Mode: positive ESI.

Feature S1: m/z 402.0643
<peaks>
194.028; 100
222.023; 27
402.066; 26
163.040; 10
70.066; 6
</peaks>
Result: C19H16NO7S+; most likely C19H15NO7S as [M+H]+. No structure assigned. Estimated probability 0.72. Retention time: 7.1 min.
Peaks:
  70.066 = C4H8N+
  163.040 = C9H7O3+
  194.028 = C9H8NO2S+
  222.023 = C10H8NO3S+ (C9H8O4 lost)
  402.066 = C19H16NO7S+ precursor

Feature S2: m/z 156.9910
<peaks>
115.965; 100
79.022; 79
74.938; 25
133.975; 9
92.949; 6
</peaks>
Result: Reads as inorganic or metal-containing ion. Estimated probability 0.80. Retention time: 14.1 min.

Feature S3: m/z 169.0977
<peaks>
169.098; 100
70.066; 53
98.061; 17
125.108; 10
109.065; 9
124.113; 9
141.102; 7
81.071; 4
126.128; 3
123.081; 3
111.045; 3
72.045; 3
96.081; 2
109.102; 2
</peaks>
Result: Tentatively Cyclo(-Ala-Pro), CC1N=C(O)C2CCCN2C1=O (C8H12N2O2, [M+H]+). Class: Carboxylic acids and derivatives. Estimated probability 0.58. Retention time: 9.0 min.
Peaks:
  70.066 = C4H8N+ (C4H5NO2 lost)
  72.045 = C3H6NO+ (C5H7NO lost)
  81.071 = C6H9+ (C2H4N2O2 lost)
  96.081 = C6H10N+ (C2H3NO2 lost)
  98.061 = C5H8NO+ (C3H5NO lost)
  109.065 = C7H9O+ (CH4N2O lost)
  111.045 = C6H7O2+ (C2H6N2 lost)
  125.108 = C7H13N2+ (CO2 lost)
  141.102 = C7H13N2O+ (CO lost)
  169.098 = C8H13N2O2+ precursor
Structure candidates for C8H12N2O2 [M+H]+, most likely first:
  Cyclo(-Ala-Pro), CC1N=C(O)C2CCCN2C1=O 0.58
  other 0.42

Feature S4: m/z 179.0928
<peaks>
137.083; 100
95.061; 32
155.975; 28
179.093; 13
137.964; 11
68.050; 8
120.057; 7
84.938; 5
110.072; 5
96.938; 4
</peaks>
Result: C8H11N4O+; most likely C8H10N4O as [M+H]+. No structure assigned. This scan alone may not settle the call. Estimated probability 0.85. Retention time: 14.0 min.
Peaks:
  68.050 = C4H6N+ (C4H5N3O lost)
  95.061 = C5H7N2+ (C3H4N2O lost)
  110.072 = C5H8N3+ (C3H3NO lost)
  120.057 = C6H6N3+ (C2H5NO lost)
  137.083 = C6H9N4+ (C2H2O lost)
  179.093 = C8H11N4O+ precursor

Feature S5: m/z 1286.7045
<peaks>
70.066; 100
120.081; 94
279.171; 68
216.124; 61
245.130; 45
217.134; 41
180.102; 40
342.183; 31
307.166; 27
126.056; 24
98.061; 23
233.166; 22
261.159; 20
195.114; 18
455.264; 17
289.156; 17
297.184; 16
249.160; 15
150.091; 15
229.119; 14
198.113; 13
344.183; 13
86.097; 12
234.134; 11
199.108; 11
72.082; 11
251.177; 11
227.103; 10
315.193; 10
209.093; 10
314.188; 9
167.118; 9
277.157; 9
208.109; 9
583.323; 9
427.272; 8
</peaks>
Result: Fragments with one fitting formula: 120.081 C8H10N+, 86.097 C5H12N+, 72.082 C4H10N+, 70.066 C4H8N+. Formula: undetermined. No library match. Retention time: 6.2 min.

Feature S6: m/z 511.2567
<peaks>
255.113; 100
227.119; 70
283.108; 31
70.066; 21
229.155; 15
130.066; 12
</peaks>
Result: C27H35N4O6+; most likely C27H34N4O6 as [M+H]+. No structure assigned. This scan alone may not settle the call. Estimated probability 0.90. Retention time: 7.6 min.
Peaks:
  70.066 = C4H8N+
  130.066 = C9H8N+
  227.119 = C14H15N2O+
  229.155 = C11H21N2O3+
  255.113 = C15H15N2O2+
  283.108 = C16H15N2O3+

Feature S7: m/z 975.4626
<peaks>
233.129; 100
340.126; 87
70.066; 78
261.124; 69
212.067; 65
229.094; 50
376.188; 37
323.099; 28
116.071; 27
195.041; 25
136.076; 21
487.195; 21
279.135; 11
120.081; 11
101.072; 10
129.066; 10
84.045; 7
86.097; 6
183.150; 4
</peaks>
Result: Best ion formula, uncertain: C47H63N10O13+. Class: Polypeptides. Estimated probability 0.86. Retention time: 6.5 min.
Peaks:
  70.066 = C4H8N+
  84.045 = C4H6NO+
  86.097 = C5H12N+
  101.072 = C4H9N2O+
  116.071 = C5H10NO2+
  120.081 = C8H10N+
  129.066 = C5H9N2O2+
  136.076 = C8H10NO+
  183.150 = C10H19N2O+
  233.129 = C13H17N2O2+
  261.124 = C14H17N2O3+

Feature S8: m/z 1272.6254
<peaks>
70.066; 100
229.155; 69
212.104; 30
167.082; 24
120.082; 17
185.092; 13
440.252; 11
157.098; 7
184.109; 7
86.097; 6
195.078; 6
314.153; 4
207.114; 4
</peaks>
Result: Fragments with one fitting formula: 120.082 C8H10N+, 86.097 C5H12N+, 70.066 C4H8N+. Formula: undetermined. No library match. Retention time: 6.2 min.

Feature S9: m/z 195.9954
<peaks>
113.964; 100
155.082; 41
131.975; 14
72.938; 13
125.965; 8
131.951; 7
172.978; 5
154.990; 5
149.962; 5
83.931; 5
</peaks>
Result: Reads as inorganic or metal-containing ion. Estimated probability 0.80. Retention time: 14.1 min.

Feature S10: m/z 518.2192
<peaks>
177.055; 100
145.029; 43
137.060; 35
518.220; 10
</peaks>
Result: Formula candidates: C30H32NO7+, score 0.08. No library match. Retention time: 9.8 min.

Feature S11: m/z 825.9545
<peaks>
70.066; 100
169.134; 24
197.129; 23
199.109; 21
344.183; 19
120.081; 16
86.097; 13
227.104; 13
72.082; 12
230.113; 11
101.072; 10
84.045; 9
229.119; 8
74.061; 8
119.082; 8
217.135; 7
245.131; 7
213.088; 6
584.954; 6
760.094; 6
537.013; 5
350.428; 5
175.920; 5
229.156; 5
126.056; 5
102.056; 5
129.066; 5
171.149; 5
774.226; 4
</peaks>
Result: Fragments with one fitting formula: 126.056 C6H8NO2+, 120.081 C8H10N+, 102.056 C4H8NO2+, 101.072 C4H9N2O+, 86.097 C5H12N+, 84.045 C4H6NO+, 74.061 C3H8NO+, 72.082 C4H10N+, 70.066 C4H8N+. Formula: undetermined. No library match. Retention time: 6.9 min.

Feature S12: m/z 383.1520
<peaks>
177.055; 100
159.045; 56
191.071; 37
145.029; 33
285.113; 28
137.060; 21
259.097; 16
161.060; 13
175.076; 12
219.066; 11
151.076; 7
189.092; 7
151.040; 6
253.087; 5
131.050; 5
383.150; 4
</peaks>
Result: Tentatively COc1cc(C=CC(=O)CC(=O)C=Cc2ccc(OC)c(OC)c2)ccc1O or a related isomer (C22H22O6, [M+H]+). Estimated probability 0.52. Retention time: 8.9 min.
Peaks:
  131.050 = C9H7O+
  137.060 = C8H9O2+
  145.029 = C9H5O2+
  151.040 = C8H7O3+
  151.076 = C9H11O2+
  159.045 = C10H7O2+
  161.060 = C10H9O2+
  175.076 = C11H11O2+
  177.055 = C10H9O3+
  189.092 = C12H13O2+ (C10H10O4 lost)
  191.071 = C11H11O3+ (C11H12O3 lost)
  219.066 = C12H11O4+ (C10H12O2 lost)
  253.087 = C16H13O3+ (C6H10O3 lost)
  259.097 = C15H15O4+ (C7H8O2 lost)
  285.113 = C17H17O4+ (C5H6O2 lost)
  383.150 = C22H23O6+ precursor
Structure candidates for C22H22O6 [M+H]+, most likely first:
  COc1cc(C=CC(=O)CC(=O)C=Cc2ccc(OC)c(OC)c2)ccc1O 0.19
  COc1cc(C=CC(=O)CC(=O)C=Cc2cc(C)c(O)c(OC)c2)ccc1O 0.17
  1,8-bis(4-hydroxy-3-methoxyphenyl)octa-1,6-diene-3,5-dione, COc1cc(C=CC(=O)CC(=O)C=CCc2ccc(O)c(OC)c2)ccc1O 0.10
  COC1=CC(C=CC(=O)C=C(O)C=Cc2ccc(O)c(OC)c2)=CCC=C1O 0.05
  COc1cc(C=CC(=O)CC(=O)C(C)=Cc2ccc(O)c(OC)c2)ccc1O (in silico) 0.03
  other 0.46

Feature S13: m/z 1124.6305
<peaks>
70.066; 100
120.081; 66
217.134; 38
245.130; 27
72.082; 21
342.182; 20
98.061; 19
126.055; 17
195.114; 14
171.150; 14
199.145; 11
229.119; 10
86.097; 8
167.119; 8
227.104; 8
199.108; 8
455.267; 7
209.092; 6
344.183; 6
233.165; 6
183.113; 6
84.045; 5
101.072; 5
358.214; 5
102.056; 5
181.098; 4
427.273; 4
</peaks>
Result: Fragments with one fitting formula: 120.081 C8H10N+, 101.072 C4H9N2O+, 86.097 C5H12N+, 84.045 C4H6NO+, 72.082 C4H10N+, 70.066 C4H8N+. Formula: undetermined. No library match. Retention time: 6.4 min.

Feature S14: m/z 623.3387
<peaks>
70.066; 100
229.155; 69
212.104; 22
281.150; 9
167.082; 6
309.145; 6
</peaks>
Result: Best ion formula, uncertain: C29H47N6O9+. Estimated probability 0.81. Retention time: 7.0 min.
Peaks:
  70.066 = C4H8N+
  167.082 = C8H11N2O2+
  212.104 = C9H14N3O3+
  229.155 = C11H21N2O3+

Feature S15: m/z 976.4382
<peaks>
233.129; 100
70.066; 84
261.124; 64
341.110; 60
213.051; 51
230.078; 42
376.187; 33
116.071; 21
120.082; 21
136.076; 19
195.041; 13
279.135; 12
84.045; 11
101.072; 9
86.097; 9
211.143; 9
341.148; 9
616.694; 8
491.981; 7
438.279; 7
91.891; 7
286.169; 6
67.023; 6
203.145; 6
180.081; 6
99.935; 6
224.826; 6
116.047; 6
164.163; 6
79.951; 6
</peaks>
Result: Best ion formula, uncertain: C47H62N9O14+. Class: Polypeptides. Estimated probability 0.72. Retention time: 6.8 min.
Peaks:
  70.066 = C4H8N+
  84.045 = C4H6NO+
  86.097 = C5H12N+
  101.072 = C4H9N2O+
  116.047 = C3H6N3O2+
  116.071 = C5H10NO2+
  120.082 = C8H10N+
  136.076 = C8H10NO+
  180.081 = C13H10N+
  203.145 = C14H19O+
  233.129 = C13H17N2O2+
  261.124 = C14H17N2O3+

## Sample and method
Species: Akkermansia muciniphila
Acquired on: Q Exactive
Preparation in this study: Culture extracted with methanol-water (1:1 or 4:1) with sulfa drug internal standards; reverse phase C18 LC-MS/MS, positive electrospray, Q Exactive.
This injection: method: C18 reverse phase, positive ESI, Q Exactive; extract: methanol-water 1:1; strain: ATCC BAA-835; time: 6 h; treatment: chemical mixture added
Study: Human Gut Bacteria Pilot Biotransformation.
